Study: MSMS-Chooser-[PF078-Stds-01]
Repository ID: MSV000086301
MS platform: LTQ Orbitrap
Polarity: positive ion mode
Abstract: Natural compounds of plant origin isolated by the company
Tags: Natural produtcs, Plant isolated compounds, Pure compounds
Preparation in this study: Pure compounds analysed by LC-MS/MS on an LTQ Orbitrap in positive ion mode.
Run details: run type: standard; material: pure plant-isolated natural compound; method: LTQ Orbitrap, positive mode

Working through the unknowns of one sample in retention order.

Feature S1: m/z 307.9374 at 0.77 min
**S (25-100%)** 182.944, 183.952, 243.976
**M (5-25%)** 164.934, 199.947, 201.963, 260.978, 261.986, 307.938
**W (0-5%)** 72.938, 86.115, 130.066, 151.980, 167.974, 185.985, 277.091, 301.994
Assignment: Reads as inorganic or metal-containing ion. (p = 0.80)

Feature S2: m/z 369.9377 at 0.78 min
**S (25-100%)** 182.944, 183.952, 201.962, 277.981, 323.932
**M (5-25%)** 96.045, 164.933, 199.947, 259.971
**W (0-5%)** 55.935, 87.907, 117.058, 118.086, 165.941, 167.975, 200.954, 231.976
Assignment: Reads as inorganic or metal-containing ion. (p = 0.80)

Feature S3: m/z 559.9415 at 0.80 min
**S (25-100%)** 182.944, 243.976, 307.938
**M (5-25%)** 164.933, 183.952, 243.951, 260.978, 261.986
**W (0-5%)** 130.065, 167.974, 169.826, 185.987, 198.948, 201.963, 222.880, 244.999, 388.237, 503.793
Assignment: Reads as inorganic or metal-containing ion. (p = 0.80)
